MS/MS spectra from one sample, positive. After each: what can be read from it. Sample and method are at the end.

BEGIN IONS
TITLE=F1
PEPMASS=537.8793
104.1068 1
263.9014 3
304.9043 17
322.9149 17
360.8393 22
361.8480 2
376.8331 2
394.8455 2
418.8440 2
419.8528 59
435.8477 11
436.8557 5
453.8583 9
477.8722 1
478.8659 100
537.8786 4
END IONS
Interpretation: Reads as inorganic or metal-containing ion. It comes off at 633 s.

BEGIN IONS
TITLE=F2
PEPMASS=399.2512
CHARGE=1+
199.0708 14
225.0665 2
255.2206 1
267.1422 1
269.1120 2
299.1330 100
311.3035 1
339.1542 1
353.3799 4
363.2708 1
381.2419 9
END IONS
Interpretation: Composition C18H40O7P+; not identified further. A better scan would help confirm this. Much of the strong signal is not assigned to this ion. It comes off at 627 s.

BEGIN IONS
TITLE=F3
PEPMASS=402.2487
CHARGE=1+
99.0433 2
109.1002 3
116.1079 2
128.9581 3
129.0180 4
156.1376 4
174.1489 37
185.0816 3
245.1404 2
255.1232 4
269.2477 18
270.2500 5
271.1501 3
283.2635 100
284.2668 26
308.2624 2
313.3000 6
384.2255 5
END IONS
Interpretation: Low-mass fragments fit 174.1489 C9H20NO2+. Tentative formulas, best first: C20H36NO7+ (45% of fragment height). It comes off at 629 s.

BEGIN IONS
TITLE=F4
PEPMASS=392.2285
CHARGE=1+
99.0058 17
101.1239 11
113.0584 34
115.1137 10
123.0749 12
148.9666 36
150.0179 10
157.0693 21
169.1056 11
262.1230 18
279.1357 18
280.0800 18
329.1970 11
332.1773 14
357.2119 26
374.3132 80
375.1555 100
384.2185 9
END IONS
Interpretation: Best ion formula, uncertain: C18H34NO8+. A better scan would help confirm this. It comes off at 631 s.

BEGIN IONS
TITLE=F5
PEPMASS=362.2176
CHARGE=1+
97.0646 79 C6H9O+
99.0439 100 C5H7O2+
101.0595 41 C5H9O2+
109.1015 15 C8H13+
111.0801 19 C7H11O+
113.0594 57 C6H9O2+
115.0754 43 C6H11O2+
123.0803 29 C8H11O+
131.0708 23 C6H11O3+
137.0966 15 C9H13O+
141.0908 28 C8H13O2+
157.0859 18 C8H13O3+
186.8876 9
215.9183 11
232.8900 11
319.8313 31
320.8376 37
337.8393 12
END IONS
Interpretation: Likely formula C17H28O7 ([M+NH4]+, ion C17H32NO7+). A better scan would help confirm this. It comes off at 622 s.

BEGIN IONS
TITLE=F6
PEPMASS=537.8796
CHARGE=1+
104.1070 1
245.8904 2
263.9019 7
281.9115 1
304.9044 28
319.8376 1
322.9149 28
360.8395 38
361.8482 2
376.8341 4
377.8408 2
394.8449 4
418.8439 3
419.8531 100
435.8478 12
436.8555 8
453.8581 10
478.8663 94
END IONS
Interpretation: Reads as inorganic or metal-containing ion. It comes off at 620 s.

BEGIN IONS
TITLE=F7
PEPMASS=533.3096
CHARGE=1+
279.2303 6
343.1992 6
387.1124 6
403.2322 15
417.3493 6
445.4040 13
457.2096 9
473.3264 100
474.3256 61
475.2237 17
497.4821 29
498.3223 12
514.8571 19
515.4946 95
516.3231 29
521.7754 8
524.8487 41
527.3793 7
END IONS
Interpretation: Best ion formula, uncertain: C28H46NaO8+. A better scan would help confirm this. It comes off at 606 s.

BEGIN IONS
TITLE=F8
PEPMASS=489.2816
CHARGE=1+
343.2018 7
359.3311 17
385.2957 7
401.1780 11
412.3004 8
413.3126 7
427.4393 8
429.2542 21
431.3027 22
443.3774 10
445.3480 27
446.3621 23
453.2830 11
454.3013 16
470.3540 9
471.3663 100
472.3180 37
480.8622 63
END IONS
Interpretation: Best ion formula, uncertain: C26H42NaO7+. A better scan would help confirm this. It comes off at 614 s.

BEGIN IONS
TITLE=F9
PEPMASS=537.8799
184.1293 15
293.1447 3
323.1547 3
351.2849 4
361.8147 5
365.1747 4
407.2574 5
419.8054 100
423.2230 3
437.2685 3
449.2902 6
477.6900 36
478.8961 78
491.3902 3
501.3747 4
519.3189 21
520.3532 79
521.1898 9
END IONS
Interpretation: Reads as inorganic or metal-containing ion. A better scan would help confirm this. It comes off at 603 s.

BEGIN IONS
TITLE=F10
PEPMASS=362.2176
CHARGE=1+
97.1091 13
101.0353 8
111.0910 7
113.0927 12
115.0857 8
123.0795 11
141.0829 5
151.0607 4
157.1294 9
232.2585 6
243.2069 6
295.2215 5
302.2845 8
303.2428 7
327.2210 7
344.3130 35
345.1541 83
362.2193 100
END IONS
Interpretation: Composition C17H32NO7+; not identified further. A better scan would help confirm this. It comes off at 610 s.

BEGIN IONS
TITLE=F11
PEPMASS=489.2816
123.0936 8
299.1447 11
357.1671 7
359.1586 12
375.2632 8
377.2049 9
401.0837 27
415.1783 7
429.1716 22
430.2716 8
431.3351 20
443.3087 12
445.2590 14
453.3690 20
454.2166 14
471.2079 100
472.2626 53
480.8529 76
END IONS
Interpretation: Best ion formula, uncertain: C26H42NaO7+. A better scan would help confirm this. It comes off at 637 s.

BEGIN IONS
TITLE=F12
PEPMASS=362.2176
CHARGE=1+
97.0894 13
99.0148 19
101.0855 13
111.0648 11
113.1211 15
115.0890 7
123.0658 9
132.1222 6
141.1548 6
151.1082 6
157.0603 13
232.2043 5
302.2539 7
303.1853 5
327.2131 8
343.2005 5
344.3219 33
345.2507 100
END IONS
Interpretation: Best ion formula, uncertain: C17H32NO7+. A better scan would help confirm this. It comes off at 622 s.

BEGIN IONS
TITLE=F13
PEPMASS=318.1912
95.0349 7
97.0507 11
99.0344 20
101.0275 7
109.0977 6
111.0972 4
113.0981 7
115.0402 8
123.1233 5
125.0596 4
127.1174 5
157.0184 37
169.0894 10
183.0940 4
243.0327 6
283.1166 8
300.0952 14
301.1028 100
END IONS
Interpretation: Composition C15H28NO6+; not identified further. A better scan would help confirm this. Much of the strong signal is not assigned to this ion. It comes off at 624 s.

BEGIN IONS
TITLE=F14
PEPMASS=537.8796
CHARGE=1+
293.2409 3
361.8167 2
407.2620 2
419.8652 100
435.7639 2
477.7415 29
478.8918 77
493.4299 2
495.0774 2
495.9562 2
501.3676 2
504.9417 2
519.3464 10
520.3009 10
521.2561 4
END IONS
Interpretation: Reads as inorganic or metal-containing ion. It comes off at 621 s.

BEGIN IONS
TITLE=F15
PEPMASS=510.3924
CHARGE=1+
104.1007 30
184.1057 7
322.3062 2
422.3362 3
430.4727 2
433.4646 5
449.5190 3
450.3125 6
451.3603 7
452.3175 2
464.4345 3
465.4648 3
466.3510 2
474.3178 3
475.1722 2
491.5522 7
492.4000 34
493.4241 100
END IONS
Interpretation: Best ion formula, uncertain: C26H57NO6P+. A better scan would help confirm this. It comes off at 605 s.

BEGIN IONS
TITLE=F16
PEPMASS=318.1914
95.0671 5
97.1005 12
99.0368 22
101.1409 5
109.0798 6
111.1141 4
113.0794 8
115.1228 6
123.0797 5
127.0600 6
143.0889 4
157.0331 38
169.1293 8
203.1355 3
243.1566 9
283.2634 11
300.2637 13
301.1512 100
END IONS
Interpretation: Composition C15H28NO6+; not identified further. A better scan would help confirm this. It comes off at 636 s.

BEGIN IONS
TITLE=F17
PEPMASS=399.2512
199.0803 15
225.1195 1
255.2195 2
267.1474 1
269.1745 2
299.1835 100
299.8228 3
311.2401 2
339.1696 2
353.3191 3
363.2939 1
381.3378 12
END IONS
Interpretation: Composition C18H40O7P+; not identified further. A better scan would help confirm this. It comes off at 608 s.

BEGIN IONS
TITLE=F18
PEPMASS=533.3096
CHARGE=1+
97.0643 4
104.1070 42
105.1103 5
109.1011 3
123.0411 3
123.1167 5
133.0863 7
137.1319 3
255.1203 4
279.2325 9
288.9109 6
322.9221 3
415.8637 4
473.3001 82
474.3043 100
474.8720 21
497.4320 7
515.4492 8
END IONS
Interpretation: Best ion formula, uncertain: C28H46NaO8+. A better scan would help confirm this. Much of the strong signal is not assigned to this ion. It comes off at 605 s.

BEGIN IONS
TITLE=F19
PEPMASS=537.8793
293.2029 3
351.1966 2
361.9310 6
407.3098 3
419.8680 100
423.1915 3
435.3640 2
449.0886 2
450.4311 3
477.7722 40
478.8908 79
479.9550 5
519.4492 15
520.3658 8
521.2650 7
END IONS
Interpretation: Reads as inorganic or metal-containing ion. A better scan would help confirm this. It comes off at 633 s.

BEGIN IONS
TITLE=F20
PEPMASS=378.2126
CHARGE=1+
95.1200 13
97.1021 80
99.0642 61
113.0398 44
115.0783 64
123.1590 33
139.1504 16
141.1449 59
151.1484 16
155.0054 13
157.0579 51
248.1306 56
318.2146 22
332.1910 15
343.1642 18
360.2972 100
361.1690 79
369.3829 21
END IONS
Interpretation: Low-mass fragments fit 151.1484 C11H19+. It comes off at 632 s.

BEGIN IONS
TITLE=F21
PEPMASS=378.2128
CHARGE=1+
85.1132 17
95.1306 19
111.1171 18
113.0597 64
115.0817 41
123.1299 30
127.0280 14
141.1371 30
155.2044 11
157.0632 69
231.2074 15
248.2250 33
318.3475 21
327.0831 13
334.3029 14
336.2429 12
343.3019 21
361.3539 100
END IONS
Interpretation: Low-mass fragments fit 113.0597 C6H9O2+, 111.1171 C8H15+. It comes off at 621 s.

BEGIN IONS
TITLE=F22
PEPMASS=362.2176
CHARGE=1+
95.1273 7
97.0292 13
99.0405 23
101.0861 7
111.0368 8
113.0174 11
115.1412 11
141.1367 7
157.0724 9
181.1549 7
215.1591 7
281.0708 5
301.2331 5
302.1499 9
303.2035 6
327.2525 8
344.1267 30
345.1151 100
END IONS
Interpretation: Composition C17H32NO7+; not identified further. A better scan would help confirm this. It comes off at 634 s.

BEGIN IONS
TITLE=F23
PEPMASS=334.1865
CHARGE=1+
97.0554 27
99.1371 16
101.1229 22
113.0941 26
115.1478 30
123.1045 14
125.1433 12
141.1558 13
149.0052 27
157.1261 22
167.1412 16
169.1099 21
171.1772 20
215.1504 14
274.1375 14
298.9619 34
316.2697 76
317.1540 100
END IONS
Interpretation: Best ion formula, uncertain: C15H28NO7+. A better scan would help confirm this. It comes off at 611 s.

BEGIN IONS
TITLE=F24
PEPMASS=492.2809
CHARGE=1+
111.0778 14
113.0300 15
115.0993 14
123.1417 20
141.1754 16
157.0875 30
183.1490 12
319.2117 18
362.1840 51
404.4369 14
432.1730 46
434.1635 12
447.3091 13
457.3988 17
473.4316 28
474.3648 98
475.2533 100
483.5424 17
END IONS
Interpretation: Best ion formula, uncertain: C24H38N5O6+. It comes off at 618 s.

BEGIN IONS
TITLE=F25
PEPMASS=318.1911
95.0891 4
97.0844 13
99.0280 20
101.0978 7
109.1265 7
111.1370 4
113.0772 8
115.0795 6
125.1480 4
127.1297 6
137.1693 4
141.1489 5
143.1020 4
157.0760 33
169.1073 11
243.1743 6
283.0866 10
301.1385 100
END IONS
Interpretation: Composition C15H28NO6+; not identified further. A better scan would help confirm this. Much of the strong signal is not assigned to this ion. It comes off at 613 s.

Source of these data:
MS platform: LTQ Velos ETD
Run type: pooled QC
Method: LC-MS/MS lipidomics positive mode
Dataset: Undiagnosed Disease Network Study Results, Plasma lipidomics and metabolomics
